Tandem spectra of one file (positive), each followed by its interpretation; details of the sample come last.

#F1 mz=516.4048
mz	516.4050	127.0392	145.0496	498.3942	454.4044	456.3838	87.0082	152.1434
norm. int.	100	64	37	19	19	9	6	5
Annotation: Small ions: 127.0392 C6H7O3+, 87.0082 C3H3O3+. Retention time: 8.2 min.

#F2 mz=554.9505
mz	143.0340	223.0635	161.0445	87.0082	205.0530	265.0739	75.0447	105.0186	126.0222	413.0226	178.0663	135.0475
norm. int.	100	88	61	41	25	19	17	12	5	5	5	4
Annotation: Small ions: 105.0186 C3H5O4+, 87.0082 C3H3O3+, 75.0447 C3H7O2+. Retention time: 7.3 min.

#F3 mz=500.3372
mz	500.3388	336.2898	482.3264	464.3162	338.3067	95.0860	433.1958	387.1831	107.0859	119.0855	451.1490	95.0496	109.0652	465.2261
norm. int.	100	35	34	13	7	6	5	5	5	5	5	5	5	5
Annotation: Ion C30H46NO5+, likely [M+H]+ of C30H45NO5; structure open. Retention time: 7.6 min.

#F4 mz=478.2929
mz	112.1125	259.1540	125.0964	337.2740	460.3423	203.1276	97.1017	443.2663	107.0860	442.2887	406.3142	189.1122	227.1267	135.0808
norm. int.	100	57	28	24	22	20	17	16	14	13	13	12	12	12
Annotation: Tentatively the lipid LPE 18:2 (C23H44NO7P, [M+H]+). A better scan would help confirm this. Retention time: 10.0 min.
Assigned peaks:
97.1017 C7H13+
107.0860 C8H11+
112.1125 C7H14N+
125.0964 C8H13O+
135.0808 C9H11O+
189.1122 C9H17O4+
203.1276 C10H19O4+
337.2740 C21H37O3+ (loss of C2H8NO4P)

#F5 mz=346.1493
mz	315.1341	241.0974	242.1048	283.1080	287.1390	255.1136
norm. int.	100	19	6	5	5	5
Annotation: Ion formula C15H24NO8+; adduct and structure open. A better scan would help confirm this. Retention time: 3.8 min.

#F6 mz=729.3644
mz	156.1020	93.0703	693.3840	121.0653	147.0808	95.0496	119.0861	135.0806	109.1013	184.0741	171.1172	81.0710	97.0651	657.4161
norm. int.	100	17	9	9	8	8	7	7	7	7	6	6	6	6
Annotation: Small ions: 171.1172 C13H15+, 156.1020 C8H14NO2+, 135.0806 C9H11O+, 121.0653 C8H9O+, 119.0861 C9H11+, 109.1013 C8H13+, 97.0651 C6H9O+, 95.0496 C6H7O+, 93.0703 C7H9+. Retention time: 9.6 min.

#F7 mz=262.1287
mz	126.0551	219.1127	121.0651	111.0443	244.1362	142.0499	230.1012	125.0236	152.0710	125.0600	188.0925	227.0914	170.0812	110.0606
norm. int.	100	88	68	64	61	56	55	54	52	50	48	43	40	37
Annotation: Tentative composition C11H20NO6+. Retention time: 1.8 min.
Assigned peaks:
110.0606 C6H8NO+ (loss of C5H12O5)
111.0443 C6H7O2+ (loss of C5H13NO4)
121.0651 C8H9O+ (loss of C3H11NO5)
125.0236 C6H5O3+ (loss of C5H15NO3)
125.0600 C7H9O2+ (loss of C4H11NO4)
126.0551 C6H8NO2+ (loss of C5H12O4)
142.0499 C6H8NO3+ (loss of C5H12O3)
152.0710 C8H10NO2+ (loss of C3H10O4)
170.0812 C8H12NO3+ (loss of C3H8O3)
188.0925 C8H14NO4+ (loss of C3H6O2)
227.0914 C11H15O5+ (loss of H2O + NH3)

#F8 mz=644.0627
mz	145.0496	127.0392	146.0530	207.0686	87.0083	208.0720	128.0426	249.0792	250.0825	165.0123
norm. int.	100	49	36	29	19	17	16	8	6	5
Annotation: Small ions: 127.0392 C6H7O3+, 87.0083 C3H3O3+. Retention time: 8.7 min.

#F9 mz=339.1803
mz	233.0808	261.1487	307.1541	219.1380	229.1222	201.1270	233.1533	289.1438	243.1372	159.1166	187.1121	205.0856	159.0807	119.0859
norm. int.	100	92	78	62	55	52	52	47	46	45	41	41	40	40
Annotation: Ion C18H27O6+, likely [M+H]+ of C18H26O6; structure open. Retention time: 8.8 min.
Assigned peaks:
119.0859 C9H11+
159.0807 C11H11O+ (loss of C7H16O5)
159.1166 C12H15+ (loss of C6H12O6)
187.1121 C13H15O+ (loss of C5H12O5)
219.1380 C14H19O2+ (loss of C4H8O4)
229.1222 C15H17O2+ (loss of C3H10O4)
261.1487 C16H21O3+ (loss of C2H6O3)
289.1438 C17H21O4+ (loss of CH6O2)

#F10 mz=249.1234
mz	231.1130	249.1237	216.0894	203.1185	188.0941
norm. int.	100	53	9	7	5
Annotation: Ion C13H17N2O3+, likely [M+H]+ of C13H16N2O3; structure open. Retention time: 3.0 min.
Assigned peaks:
203.1185 C12H15N2O+ (loss of CH2O2)
231.1130 C13H15N2O2+ (loss of H2O)
249.1237 precursor
Structure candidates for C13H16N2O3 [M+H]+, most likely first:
Cc1c(N)c(O)c2c(C)c3n(c2c1O)CCC3O (5%)
Cc1c(CO)c2c(n1C)C(=O)C=C(N(C)C)C2=O (5%)
CC1=C(N2CC2)C(=O)C(CCO)=C(N2CC2)C1=O (3%)
not listed (87%)

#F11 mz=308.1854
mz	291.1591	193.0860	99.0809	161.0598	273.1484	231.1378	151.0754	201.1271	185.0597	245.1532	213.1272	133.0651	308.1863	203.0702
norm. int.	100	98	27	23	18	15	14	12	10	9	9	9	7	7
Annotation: Ion C17H26NO4+, likely [M+NH4]+ of C17H22O4; structure open. Retention time: 8.9 min.
Assigned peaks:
99.0809 C6H11O+
133.0651 C9H9O+ (loss of C8H17NO3)
151.0754 C9H11O2+ (loss of C8H15NO2)
161.0598 C10H9O2+ (loss of C7H17NO2)
193.0860 C11H13O3+ (loss of C6H13NO)
213.1272 C15H17O+ (loss of C2H9NO3)
308.1863 precursor

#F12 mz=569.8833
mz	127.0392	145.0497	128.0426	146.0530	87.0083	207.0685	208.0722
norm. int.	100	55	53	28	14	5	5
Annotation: Small ions: 127.0392 C6H7O3+, 87.0083 C3H3O3+. Retention time: 7.9 min.

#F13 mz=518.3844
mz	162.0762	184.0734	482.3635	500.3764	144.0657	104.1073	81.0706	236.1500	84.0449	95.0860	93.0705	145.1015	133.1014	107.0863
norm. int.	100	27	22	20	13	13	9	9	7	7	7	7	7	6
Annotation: Tentative composition C31H52NO5+. Retention time: 9.9 min.
Assigned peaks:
81.0706 C6H9+
84.0449 C4H6NO+
93.0705 C7H9+
95.0860 C7H11+
104.1073 C5H14NO+
107.0863 C8H11+
133.1014 C10H13+
144.0657 C6H10NO3+
145.1015 C11H13+
162.0762 C6H12NO4+
184.0734 C9H12O4+•
236.1500 C10H22NO5+
482.3635 C31H48NO3+ (loss of 2 H2O)
500.3764 C31H50NO4+ (loss of H2O)
Structure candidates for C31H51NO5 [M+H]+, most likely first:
CCCCCC(O)C=CC(CCc1ccccc1)=C(CCCCC(CCC(=O)O)NCC)CC(O)CO (18%)
not listed (82%)

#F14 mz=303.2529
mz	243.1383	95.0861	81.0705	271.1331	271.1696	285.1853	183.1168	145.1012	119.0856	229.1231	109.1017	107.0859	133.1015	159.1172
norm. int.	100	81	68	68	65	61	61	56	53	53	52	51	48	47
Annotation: Ion C17H35O4+, likely [M+H]+ of C17H34O4; structure open. Retention time: 10.1 min.

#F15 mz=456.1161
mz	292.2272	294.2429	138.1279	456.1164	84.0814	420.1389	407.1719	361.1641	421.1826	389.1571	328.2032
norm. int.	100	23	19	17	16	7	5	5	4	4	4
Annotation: Small ions: 138.1279 C9H16N+, 84.0814 C5H10N+. Retention time: 8.0 min.

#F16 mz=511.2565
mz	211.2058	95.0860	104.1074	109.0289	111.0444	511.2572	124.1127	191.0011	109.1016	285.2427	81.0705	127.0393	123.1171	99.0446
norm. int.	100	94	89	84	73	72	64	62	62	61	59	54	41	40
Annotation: Small ions: 127.0393 C6H7O3+, 124.1127 C8H14N+, 123.1171 C9H15+, 111.0444 C6H7O2+, 109.1016 C8H13+, 109.0289 C6H5O2+, 104.1074 C5H14NO+, 99.0446 C5H7O2+, 95.0860 C7H11+, 81.0705 C6H9+. Retention time: 9.7 min.

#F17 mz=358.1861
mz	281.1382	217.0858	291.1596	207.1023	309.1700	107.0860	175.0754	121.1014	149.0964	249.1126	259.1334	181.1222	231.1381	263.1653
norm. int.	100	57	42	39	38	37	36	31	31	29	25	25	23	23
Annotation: Ion C17H28NO7+, likely [M+NH4]+ of C17H24O7; structure open. Retention time: 9.4 min.
Assigned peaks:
107.0860 C8H11+
121.1014 C9H13+
149.0964 C10H13O+
175.0754 C11H11O2+ (loss of C6H17NO5)
181.1222 C11H17O2+ (loss of C6H11NO5)
207.1023 C12H15O3+ (loss of C5H13NO4)
231.1381 C15H19O2+ (loss of C2H9NO5)
249.1126 C14H17O4+ (loss of C3H11NO3)
259.1334 C16H19O3+ (loss of CH9NO4)
263.1653 C16H23O3+ (loss of CH5NO4)

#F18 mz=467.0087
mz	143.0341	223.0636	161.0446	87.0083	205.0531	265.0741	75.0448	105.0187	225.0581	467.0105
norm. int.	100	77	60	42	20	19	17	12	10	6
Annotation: Small ions: 143.0341 C6H7O4+, 105.0187 C3H5O4+, 87.0083 C3H3O3+, 75.0448 C3H7O2+. Retention time: 6.7 min.

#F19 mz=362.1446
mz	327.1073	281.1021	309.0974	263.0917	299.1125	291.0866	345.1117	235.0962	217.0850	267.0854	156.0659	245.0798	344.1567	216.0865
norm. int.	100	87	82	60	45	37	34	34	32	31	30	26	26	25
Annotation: Ion formula C15H24NO9+; adduct and structure open. Retention time: 2.8 min.
Assigned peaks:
156.0659 C7H10NO3+
216.0865 C9H14NO5+ (loss of C6H10O4)
263.0917 C14H15O5+ (loss of CH9NO4)
281.1021 C14H17O6+ (loss of CH7NO3)
291.0866 C15H15O6+ (loss of H9NO3)
309.0974 C15H17O7+ (loss of 2 H2O + NH3)

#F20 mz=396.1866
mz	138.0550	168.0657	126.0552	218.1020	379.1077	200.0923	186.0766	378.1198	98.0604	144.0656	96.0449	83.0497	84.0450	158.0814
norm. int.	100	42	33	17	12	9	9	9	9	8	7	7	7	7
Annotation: [M+H]+ of C16H29NO10; a weak lead is COC1OC(C)C(OC2OC(CO)C(O)C(OC)C2NC(C)=O)C(O)C1O or something close to it. Likely class: Organooxygen compounds. Retention time: 1.5 min.
Assigned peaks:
83.0497 C5H7O+
84.0450 C4H6NO+
96.0449 C5H6NO+
98.0604 C5H8NO+
126.0552 C6H8NO2+
138.0550 C7H8NO2+
144.0656 C6H10NO3+
158.0814 C7H12NO3+
168.0657 C8H10NO3+
186.0766 C8H12NO4+
200.0923 C9H14NO4+ (loss of C7H16O6)

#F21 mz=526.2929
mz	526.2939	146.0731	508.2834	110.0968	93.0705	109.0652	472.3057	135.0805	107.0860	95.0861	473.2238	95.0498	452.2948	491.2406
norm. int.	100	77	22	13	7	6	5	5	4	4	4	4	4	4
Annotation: Ranked ion formulas (unconfirmed): C27H45NO7P+, score 0.89. If right, neutral C27H44NO7P, [M+H]+. Assuming C27H45NO7P+: assigned ions: 508.2834 C27H43NO6P+, 452.2948 C25H43NO4P+, 135.0805 C9H11O+, 110.0968 C7H12N+, 109.0652 C7H9O+, 107.0860 C8H11+, 95.0861 C7H11+, 95.0498 C6H7O+, 93.0705 C7H9+. Precursor loses H2O to 508.2834. Retention time: 7.2 min.

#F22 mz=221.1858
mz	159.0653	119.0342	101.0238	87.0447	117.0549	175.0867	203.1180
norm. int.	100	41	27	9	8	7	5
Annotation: Unknown. Retention time: 0.6 min.

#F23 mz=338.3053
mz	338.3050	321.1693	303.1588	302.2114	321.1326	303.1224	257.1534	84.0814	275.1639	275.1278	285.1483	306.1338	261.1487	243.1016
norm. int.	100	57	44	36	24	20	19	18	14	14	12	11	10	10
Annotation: Small ions: 84.0814 C5H10N+. Retention time: 6.6 min.

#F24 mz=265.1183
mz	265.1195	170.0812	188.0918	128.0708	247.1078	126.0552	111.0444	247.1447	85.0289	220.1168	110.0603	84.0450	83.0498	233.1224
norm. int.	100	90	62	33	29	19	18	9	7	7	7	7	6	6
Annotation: Ion C13H17N2O4+, likely [M+H]+ of C13H16N2O4; structure open. Retention time: 1.2 min.
Assigned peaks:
83.0498 C5H7O+ (loss of C8H10N2O3)
84.0450 C4H6NO+ (loss of C9H11NO3)
85.0289 C4H5O2+ (loss of C9H12N2O2)
110.0603 C6H8NO+ (loss of C7H9NO3)
111.0444 C6H7O2+ (loss of C7H10N2O2)
126.0552 C6H8NO2+ (loss of C7H9NO2)
128.0708 C6H10NO2+ (loss of C7H7NO2)
170.0812 C8H12NO3+ (loss of C5H5NO)
188.0918 C8H14NO4+ (loss of C5H3N)
247.1078 C13H15N2O3+ (loss of H2O)
265.1195 precursor

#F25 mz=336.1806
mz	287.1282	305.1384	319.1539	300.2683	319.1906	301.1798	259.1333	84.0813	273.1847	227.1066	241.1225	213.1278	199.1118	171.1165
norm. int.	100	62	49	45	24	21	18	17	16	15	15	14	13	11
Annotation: Ion C18H26NO5+, likely [M+NH4]+ of C18H22O5; structure open. Retention time: 9.7 min.

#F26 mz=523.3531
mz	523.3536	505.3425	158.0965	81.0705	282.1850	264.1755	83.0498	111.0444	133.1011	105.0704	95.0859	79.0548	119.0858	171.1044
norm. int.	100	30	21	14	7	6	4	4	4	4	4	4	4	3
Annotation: Ion formula C32H47N2O4+; adduct and structure open. Retention time: 7.6 min.
Assigned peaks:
79.0548 C6H7+
81.0705 C6H9+
83.0498 C5H7O+
95.0859 C7H11+
105.0704 C8H9+
111.0444 C6H7O2+
119.0858 C9H11+
133.1011 C10H13+
158.0965 C11H12N+
171.1044 C12H13N+•
264.1755 C19H22N+
523.3536 precursor

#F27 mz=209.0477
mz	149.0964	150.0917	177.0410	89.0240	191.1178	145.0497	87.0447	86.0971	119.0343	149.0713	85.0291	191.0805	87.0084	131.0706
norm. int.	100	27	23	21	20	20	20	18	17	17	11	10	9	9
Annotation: Small ions: 131.0706 C6H11O3+, 119.0343 C4H7O4+, 89.0240 C3H5O3+, 87.0447 C4H7O2+, 87.0084 C3H3O3+, 85.0291 C4H5O2+. Retention time: 0.6 min.

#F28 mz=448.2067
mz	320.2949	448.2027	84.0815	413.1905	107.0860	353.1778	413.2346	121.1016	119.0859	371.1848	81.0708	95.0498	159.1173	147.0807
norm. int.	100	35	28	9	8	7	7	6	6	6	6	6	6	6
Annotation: Small ions: 159.1173 C12H15+, 147.0807 C10H11O+, 121.1016 C9H13+, 119.0859 C9H11+, 107.0860 C8H11+, 95.0498 C6H7O+, 84.0815 C5H10N+. Retention time: 8.9 min.

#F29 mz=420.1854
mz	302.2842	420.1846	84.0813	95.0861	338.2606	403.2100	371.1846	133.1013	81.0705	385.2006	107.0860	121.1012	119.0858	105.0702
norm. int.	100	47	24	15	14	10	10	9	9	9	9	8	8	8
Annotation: Small ions: 133.1013 C10H13+, 121.1012 C9H13+, 119.0858 C9H11+, 107.0860 C8H11+, 105.0702 C8H9+, 95.0861 C7H11+, 84.0813 C5H10N+, 81.0705 C6H9+. Retention time: 9.9 min.

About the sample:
Source given for the study: environmental samples
Mass spectrometer: Q Exactive
Sample: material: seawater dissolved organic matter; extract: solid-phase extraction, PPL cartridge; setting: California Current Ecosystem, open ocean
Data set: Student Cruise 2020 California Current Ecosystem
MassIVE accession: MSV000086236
